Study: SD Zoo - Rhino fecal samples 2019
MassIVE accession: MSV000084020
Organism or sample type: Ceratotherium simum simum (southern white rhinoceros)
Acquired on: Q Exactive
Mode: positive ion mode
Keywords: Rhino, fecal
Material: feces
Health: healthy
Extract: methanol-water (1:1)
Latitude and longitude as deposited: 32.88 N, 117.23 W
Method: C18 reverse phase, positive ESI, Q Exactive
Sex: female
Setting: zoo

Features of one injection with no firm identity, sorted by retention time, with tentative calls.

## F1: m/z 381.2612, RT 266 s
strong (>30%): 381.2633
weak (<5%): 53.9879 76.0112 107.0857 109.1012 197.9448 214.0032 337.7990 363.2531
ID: Best ion formula, uncertain: C20H38NaO5+. A better scan would help confirm this.

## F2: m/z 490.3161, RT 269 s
strong (>30%): 490.3158 [C28H44NO6+ (precursor)]
medium (5-30%): 87.0442 [C4H7O2+] 99.1282 266.8755 368.2580 [C24H34NO2+] 386.2693 [C24H36NO3+] 404.2770
weak (<5%): 88.1144
ID: Best ion formula, uncertain: C28H44NO6+. A better scan would help confirm this. Confidence 0.86.

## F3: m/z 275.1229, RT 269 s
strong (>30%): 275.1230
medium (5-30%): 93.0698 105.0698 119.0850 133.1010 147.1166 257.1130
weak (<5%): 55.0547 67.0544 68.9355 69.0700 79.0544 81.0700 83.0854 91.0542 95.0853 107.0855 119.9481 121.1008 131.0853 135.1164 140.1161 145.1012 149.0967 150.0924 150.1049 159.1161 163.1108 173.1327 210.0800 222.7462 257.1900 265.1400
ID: Losses from the precursor: H2O to 257.1130. Formula candidates: C11H19N2O6+ (74% of fragment height); C13H24O2PS+ (78% of fragment height). Top candidate: [M+H]+ of C11H18N2O6. Assuming C11H19N2O6+: peaks explained: 257.1130 C11H17N2O5+, 149.0967 C10H13O+, 135.1164 C10H15+, 133.1010 C10H13+, 131.0853 C10H11+, 121.1008 C9H13+, 119.0850 C9H11+, 107.0855 C8H11+, 105.0698 C8H9+, 95.0853 C7H11+, 93.0698 C7H9+, 91.0542 C7H7+, 83.0854 C6H11+, 81.0700 C6H9+, 79.0544 C6H7+, 69.0700 C5H9+, 67.0544 C5H7+, 55.0547 C4H7+.

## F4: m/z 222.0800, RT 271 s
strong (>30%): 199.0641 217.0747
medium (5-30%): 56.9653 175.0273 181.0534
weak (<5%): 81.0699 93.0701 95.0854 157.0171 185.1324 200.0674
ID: Probably not a sample metabolite as such: calcium adduct ion, CaC10H16NO2+. Confidence 0.53.

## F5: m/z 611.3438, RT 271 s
strong (>30%): 168.1020 [C9H14NO2+] 293.1860 [C16H25N2O3+]
medium (5-30%): 108.0807 [C7H10N+] 150.0911 [C9H12NO+] 174.1743 273.0105 275.1753 [C16H23N2O2+] 294.1902 402.4213
weak (<5%): 58.8938
ID: C33H47N4O7+; most likely C33H46N4O7 as [M+H]+. No structure assigned. Class: Tetrapyrroles and derivatives. A better scan would help confirm this. Confidence 0.79.

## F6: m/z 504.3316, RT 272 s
strong (>30%): 504.3319 [C29H46NO6+ (precursor)]
medium (5-30%): 368.2589 [C24H34NO2+] 386.2682 [C24H36NO3+] 404.2805 [C24H38NO4+]
weak (<5%): 55.0549 [C4H7+] 59.0497 [C3H7O+] 67.0861 83.0494 [C5H7O+] 101.0598 [C5H9O2+] 118.9378 121.9828 126.1227 275.1223 340.2604 369.2610 387.2735
ID: C29H46NO6+; most likely C29H45NO6 as [M+H]+. No structure assigned. Confidence 0.76.

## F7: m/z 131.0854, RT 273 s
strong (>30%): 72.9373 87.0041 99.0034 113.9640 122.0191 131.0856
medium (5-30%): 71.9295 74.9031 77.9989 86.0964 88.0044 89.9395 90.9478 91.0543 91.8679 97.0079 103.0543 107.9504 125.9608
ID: Best ion formula, uncertain: C10H11+. Some main peaks are unassigned, so the spectrum may be mixed.

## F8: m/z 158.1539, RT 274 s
strong (>30%): 102.0914 [C5H12NO+] 158.1540 [C9H20NO+ (precursor)]
medium (5-30%): 57.0704 [C4H9+]
weak (<5%): 55.9348 90.9766 91.0541 94.9435 105.0699 116.1069 117.0701 117.9590 125.0027 128.9506 131.0857
ID: C9H20NO+; most likely C9H19NO as [M+H]+. No structure assigned. A better scan would help confirm this. Confidence 0.92.
Chance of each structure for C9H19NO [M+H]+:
  3-methyl-N-(2-methylpropyl)butanamide, CC(C)CNC(=O)CC(C)C: 0.04
  N,N-dibutylformamide, CCCCN(C=O)CCCC: 0.04
  N-(2-methylpropyl)pentanamide, CCCCC(=O)NCC(C)C: 0.04
  other: 0.88

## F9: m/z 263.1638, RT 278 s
strong (>30%): 263.1637 [C16H23O3+ (precursor)]
medium (5-30%): 64.9777 78.0438 81.0699 [C6H9+] 91.8656 93.0697 [C7H9+] 95.0853 [C7H11+] 97.0647 [C6H9O+] 105.0694 [C8H9+] 107.0853 [C8H11+] 109.0648 [C7H9O+] 109.1019 [C8H13+] 121.1012 [C9H13+] 147.0802 [C10H11O+] 149.1328 [C11H17+] 151.1117 [C10H15O+] 159.1168 [C12H15+] 185.1322 [C14H17+] 227.1790 234.9343 245.1902
ID: Best ion formula, uncertain: C16H23O3+. Confidence 0.88.
Chance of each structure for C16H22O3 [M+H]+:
  C=C1CCCC2(C)CC3(OC)OC(=O)C(C)=C3CC12: 0.10
  C=CC1(C)CC2(OC)OC(=O)C(C)=C2CC1C(=C)C: 0.05
  CC(=O)OC1C2C(CC1(C)C)C1C3C(=O)CC2(C)C31: 0.04
  other: 0.81

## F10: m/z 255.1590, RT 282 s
strong (>30%): 195.1379 [C12H19O2+]
medium (5-30%): 57.0704 [C4H9+] 95.0855 [C7H11+] 109.1013 [C8H13+] 111.0801 [C7H11O+] 125.0962 [C8H13O+] 139.0750 [C8H11O2+] 149.1327 [C11H17+] 151.1483 [C11H19+] 167.1429 [C11H19O+] 191.1439 [C13H19O+] 193.1591 [C13H21O+] 232.9281 250.9397
weak (<5%): 83.0857 [C6H11+] 93.0698 [C7H9+] 104.9830 120.9476 123.1168 [C9H15+] 160.1183 175.1481 [C13H19+] 182.0979 196.1414
ID: C14H23O4+; most likely C14H22O4 as [M+H]+. No structure assigned. Confidence 0.89.

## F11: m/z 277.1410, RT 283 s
strong (>30%): 277.1407 [C14H22NaO4+ (precursor)]
medium (5-30%): 69.0701 [C5H9+] 81.0698 [C6H9+] 93.0698 [C7H9+] 107.0852 [C8H11+] 109.1010 [C8H13+] 121.1012 [C9H13+] 133.1010 [C10H13+] 135.1168 [C10H15+] 137.0597 [C8H9O2+] 149.1327 [C11H17+] 230.9579 259.1713
weak (<5%): 55.0550 [C4H7+] 97.0644 [C6H9O+] 105.0693 [C8H9+] 119.0850 [C9H11+] 140.8999 147.1168 [C11H15+] 217.1604 229.2439
ID: C14H22NaO4+; most likely C14H22O4 as [M+Na]+. No structure assigned. This ion alone may not settle the call. Confidence 0.85.

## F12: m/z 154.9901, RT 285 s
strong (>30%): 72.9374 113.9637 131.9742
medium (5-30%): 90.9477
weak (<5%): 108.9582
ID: Likely inorganic or metal-containing ion. Confidence 0.80.

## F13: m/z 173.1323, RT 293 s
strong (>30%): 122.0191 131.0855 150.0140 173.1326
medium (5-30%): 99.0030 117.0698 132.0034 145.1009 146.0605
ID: Ion formula C13H17+; adduct and structure open. Some main peaks are unassigned, so the spectrum may be mixed.

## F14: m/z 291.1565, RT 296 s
strong (>30%): 291.1567 [C15H24NaO4+ (precursor)]
medium (5-30%): 81.0701 [C6H9+] 91.0544 [C7H7+] 93.0699 [C7H9+] 95.0853 [C7H11+] 105.0698 [C8H9+] 107.0857 [C8H11+] 109.1010 [C8H13+] 117.0700 [C9H9+] 119.0855 [C9H11+] 121.1015 [C9H13+] 135.0804 [C9H11O+] 145.1013 [C11H13+] 147.0805 [C10H11O+] 157.1012 [C12H13+] 273.1848
weak (<5%): 57.0340 [C3H5O+] 60.9167 67.0545 [C5H7+] 107.0487 [C7H7O+] 116.0302 123.0807 [C8H11O+] 137.0948 149.0950 150.0243 224.0944
ID: C15H24NaO4+; most likely C15H24O4 as [M+Na]+. No structure assigned. Confidence 0.73.

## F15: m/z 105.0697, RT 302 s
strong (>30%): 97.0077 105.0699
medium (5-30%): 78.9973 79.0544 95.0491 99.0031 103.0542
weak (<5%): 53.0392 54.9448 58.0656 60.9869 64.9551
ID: Ion formula C8H9+; adduct and structure open.

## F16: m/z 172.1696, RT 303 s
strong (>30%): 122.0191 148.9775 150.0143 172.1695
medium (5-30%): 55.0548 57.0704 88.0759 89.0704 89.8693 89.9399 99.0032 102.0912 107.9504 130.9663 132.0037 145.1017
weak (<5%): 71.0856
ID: C10H22NO+; most likely C10H21NO as [M+H]+. No structure assigned. Some main peaks are unassigned, so the spectrum may be mixed.
